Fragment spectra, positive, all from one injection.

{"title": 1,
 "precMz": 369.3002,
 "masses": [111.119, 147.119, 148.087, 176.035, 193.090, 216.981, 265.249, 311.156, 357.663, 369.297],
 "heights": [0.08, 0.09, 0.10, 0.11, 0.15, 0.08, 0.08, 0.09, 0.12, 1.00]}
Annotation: Ion formula probably C22H41O4+. This scan alone may not settle the call. Elutes at 7.1 min.

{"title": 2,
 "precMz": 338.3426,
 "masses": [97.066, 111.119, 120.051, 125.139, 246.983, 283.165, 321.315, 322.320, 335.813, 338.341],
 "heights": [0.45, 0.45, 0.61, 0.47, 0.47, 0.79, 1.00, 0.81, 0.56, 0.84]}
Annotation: Ion formula probably C22H44NO+. Elutes at 7.0 min.

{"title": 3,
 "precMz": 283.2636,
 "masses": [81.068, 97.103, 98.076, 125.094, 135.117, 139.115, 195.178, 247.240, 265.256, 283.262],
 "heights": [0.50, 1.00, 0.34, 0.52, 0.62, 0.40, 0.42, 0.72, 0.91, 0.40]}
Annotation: Composition C18H35O2+; not identified further. Much of the strong signal is not assigned to this ion. Elutes at 7.6 min.

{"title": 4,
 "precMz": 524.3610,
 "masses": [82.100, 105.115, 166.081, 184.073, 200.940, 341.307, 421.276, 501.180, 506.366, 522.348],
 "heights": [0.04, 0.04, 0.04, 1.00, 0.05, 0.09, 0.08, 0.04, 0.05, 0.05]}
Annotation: Ranked ion formulas (unconfirmed): C26H54NO7S+ (score 0.15, explains 64%). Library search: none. Elutes at 6.8 min.

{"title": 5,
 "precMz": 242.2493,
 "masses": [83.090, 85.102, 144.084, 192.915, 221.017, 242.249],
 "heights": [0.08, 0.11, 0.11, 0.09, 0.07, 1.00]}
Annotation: Ion formula probably C15H32NO+. This scan alone may not settle the call. Elutes at 7.4 min.

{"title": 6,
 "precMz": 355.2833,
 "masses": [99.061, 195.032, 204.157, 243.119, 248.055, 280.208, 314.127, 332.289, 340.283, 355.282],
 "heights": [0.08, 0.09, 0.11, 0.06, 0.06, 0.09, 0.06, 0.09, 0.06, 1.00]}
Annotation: Ion formula probably C21H39O4+. This scan alone may not settle the call. Elutes at 6.5 min.

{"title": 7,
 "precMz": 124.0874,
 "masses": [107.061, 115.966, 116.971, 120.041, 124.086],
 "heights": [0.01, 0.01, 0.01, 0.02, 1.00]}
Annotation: Ion formula probably C6H10N3+. This scan alone may not settle the call. Elutes at 7.9 min.

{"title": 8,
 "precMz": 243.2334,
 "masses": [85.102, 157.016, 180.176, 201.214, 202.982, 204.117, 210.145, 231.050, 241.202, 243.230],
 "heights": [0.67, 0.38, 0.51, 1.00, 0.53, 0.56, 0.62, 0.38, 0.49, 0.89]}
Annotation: Composition C15H31O2+; not identified further. This scan alone may not settle the call. Elutes at 7.1 min.

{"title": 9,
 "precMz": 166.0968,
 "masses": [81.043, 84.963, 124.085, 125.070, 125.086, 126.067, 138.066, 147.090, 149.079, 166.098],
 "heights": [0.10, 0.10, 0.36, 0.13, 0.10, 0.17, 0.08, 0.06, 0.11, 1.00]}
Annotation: Ion formula probably C8H12N3O+. This scan alone may not settle the call. Elutes at 7.7 min.

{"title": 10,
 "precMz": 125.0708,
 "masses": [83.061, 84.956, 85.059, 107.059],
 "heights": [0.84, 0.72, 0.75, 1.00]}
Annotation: Ion formula probably C6H9N2O+. May be an in-source fragment. Elutes at 7.3 min.

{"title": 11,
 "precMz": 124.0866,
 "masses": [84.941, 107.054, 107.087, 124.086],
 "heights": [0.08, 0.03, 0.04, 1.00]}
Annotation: Ion formula probably C6H10N3+. Elutes at 6.8 min.

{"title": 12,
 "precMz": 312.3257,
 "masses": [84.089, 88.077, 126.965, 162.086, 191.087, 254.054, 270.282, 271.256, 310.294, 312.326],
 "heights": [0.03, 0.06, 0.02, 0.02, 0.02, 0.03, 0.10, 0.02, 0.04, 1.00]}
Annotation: Ion formula probably C20H42NO+. Elutes at 7.9 min.

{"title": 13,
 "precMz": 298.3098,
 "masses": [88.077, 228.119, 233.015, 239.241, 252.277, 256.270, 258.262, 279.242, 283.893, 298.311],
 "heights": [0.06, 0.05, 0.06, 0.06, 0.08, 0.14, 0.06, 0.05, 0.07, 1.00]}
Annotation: Ion formula probably C19H40NO+. Elutes at 7.8 min.

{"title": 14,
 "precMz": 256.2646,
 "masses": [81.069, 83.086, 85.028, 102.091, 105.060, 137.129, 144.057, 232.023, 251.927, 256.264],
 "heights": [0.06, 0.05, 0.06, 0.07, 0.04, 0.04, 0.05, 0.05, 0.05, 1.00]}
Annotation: Likely formula C16H33NO ([M+H]+, ion C16H34NO+). Elutes at 6.9 min.

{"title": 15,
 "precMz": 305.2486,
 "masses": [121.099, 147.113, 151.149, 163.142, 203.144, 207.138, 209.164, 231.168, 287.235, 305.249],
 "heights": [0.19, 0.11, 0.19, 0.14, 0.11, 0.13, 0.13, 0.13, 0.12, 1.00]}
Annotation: Composition C20H33O2+; not identified further. Elutes at 7.1 min.

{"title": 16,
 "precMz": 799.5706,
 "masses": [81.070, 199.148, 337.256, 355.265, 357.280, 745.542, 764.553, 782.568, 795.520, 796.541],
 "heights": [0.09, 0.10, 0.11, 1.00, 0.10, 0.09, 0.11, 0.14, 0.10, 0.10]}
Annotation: Ion formula probably C48H79O9+. This scan alone may not settle the call. Elutes at 6.5 min.
Assigned peaks: 81.070 C6H9+; 199.148 C15H19+; 337.256 C17H37O6+; 355.265 C24H35O2+; 357.280 C24H37O2+; 745.542 C48H73O6+
Ranked candidates for C48H78O9 [M+H]+: 14% CC(CCC(=O)OC1CCC2(C)C(C1)CC(O)C1C2CC(O)C2(C)C(C(C)CCC(=O)O)CCC12)C1CCC2C3C(O)CC4CC(O)CCC4(C)C3CC(O)C12C; 3% CC(CCC(=O)OC(=O)CCC(C)C1CCC2C3C(O)CC4CC(O)CCC4(C)C3CC(O)C12C)C1CCC2C3C(O)CC4CC(O)CCC4(C)C3CC(O)C12C; 83% other

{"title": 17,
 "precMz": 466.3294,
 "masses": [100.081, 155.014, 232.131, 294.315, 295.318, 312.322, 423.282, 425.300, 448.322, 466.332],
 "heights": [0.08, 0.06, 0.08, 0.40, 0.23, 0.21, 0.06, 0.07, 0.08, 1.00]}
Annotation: Tentatively the lipid LPE O-18:1 (C23H48NO6P, [M+H]+). Elutes at 7.3 min.

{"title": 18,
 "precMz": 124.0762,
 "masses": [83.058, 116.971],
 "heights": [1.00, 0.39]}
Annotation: Ion formula probably C7H10NO+. This scan alone may not settle the call. Elutes at 7.6 min.

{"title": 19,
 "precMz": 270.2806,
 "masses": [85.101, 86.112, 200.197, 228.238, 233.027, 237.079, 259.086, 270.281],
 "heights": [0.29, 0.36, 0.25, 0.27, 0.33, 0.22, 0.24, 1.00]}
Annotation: Ion formula probably C17H36NO+. This scan alone may not settle the call. Elutes at 7.1 min.

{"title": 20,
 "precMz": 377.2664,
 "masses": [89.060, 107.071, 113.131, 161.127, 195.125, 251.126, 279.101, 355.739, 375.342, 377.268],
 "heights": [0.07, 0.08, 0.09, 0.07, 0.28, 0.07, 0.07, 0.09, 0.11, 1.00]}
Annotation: Ion formula probably C23H37O4+. This scan alone may not settle the call. Elutes at 6.8 min.

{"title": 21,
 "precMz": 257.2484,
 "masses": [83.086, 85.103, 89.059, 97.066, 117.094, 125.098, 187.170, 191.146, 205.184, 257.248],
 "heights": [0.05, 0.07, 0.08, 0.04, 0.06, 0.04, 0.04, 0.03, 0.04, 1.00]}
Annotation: Composition C16H33O2+; not identified further. Elutes at 7.5 min.

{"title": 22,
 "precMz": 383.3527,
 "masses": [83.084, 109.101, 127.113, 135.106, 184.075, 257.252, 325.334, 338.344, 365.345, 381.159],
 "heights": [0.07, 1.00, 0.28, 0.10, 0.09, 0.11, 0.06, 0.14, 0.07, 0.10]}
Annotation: Composition C24H47O3+; not identified further. This scan alone may not settle the call. Elutes at 7.7 min.
Assigned peaks: 83.084 C6H11+; 109.101 C8H13+; 127.113 C8H15O+

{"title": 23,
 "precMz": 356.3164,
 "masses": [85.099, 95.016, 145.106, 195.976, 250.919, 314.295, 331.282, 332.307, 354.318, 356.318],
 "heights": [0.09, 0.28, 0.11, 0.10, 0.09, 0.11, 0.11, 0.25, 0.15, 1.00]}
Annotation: Ion formula probably C21H42NO3+. Elutes at 6.9 min.

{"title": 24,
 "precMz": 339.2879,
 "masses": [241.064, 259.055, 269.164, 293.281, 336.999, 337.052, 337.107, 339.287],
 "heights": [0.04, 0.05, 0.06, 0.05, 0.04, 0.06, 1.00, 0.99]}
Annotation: Ion formula probably C21H39O3+. This scan alone may not settle the call. Elutes at 7.4 min.

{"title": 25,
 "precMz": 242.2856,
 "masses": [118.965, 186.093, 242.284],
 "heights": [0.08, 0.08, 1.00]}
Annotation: Ion formula probably C16H36N+. This scan alone may not settle the call. Elutes at 8.0 min.

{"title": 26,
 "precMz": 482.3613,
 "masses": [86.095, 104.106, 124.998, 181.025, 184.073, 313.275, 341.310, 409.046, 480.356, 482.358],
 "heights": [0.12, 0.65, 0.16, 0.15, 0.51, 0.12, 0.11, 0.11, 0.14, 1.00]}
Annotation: Composition C24H53NO6P+; not identified further. This scan alone may not settle the call. Elutes at 6.6 min.

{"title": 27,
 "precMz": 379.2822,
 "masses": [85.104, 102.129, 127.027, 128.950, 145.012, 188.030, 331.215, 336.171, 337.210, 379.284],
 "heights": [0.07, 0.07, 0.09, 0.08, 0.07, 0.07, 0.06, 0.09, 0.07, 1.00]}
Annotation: Ion formula probably C23H39O4+. This scan alone may not settle the call. Elutes at 7.2 min.

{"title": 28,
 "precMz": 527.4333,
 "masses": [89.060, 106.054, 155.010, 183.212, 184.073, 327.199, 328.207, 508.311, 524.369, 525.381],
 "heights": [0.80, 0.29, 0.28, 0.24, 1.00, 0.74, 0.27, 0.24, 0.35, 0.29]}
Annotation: Small ions: 89.060 C4H9O2+. No confident formula. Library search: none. Elutes at 6.7 min.

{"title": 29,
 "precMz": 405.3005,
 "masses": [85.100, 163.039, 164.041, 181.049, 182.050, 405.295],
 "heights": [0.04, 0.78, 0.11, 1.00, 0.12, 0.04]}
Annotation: Likely formula C25H40O4 ([M+H]+, ion C25H41O4+). This scan alone may not settle the call. Elutes at 8.2 min.
Assigned peaks: 85.100 C6H13+; 163.039 C9H7O3+; 181.049 C9H9O4+; 405.295 precursor
Ranked candidates for C25H40O4 [M+H]+: 36% hexadecyl 3-(3,4-dihydroxyphenyl)prop-2-enoate, CCCCCCCCCCCCCCCCOC(=O)C=Cc1ccc(O)c(O)c1; 4% 3-[3,4-di(octan-2-yloxy)phenyl]prop-2-enoic acid, CCCCCCC(C)Oc1ccc(C=CC(=O)O)cc1OC(C)CCCCCC; 60% other

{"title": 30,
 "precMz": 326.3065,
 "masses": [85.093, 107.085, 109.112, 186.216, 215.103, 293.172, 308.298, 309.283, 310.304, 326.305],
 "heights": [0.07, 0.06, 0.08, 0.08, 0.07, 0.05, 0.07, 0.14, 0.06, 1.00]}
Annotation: Ion formula probably C20H40NO2+. Elutes at 6.8 min.

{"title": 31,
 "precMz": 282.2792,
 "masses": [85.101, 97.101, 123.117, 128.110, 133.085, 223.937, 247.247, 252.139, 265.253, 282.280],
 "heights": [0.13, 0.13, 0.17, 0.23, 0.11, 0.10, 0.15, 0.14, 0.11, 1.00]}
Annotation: Composition C18H36NO+; not identified further. Elutes at 7.1 min.

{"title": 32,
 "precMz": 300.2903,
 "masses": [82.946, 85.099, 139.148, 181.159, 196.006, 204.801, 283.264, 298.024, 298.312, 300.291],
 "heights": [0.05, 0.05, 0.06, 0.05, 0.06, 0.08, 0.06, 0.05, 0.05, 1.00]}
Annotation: Likely formula C18H37NO2 ([M+H]+, ion C18H38NO2+). Elutes at 6.6 min.

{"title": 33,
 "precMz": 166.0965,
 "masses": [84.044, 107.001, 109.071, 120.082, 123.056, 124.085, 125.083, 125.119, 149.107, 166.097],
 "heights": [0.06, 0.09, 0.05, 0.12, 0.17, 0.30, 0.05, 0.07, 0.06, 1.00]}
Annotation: Ion formula probably C8H12N3O+. This scan alone may not settle the call. Elutes at 8.1 min.

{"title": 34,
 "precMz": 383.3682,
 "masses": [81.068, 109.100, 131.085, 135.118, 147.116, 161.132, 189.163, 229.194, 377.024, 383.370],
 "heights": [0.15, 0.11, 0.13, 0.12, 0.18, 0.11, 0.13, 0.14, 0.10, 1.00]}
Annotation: Composition C28H47+; not identified further. Elutes at 7.9 min.

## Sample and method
Source: Homo sapiens
Mass spectrometer: impact
Clinical group: healthy
Material: feces
Extract: ethanol-water (9:1)
Time: day 24
Method: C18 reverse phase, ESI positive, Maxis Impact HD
Title: Malawi Legume Study
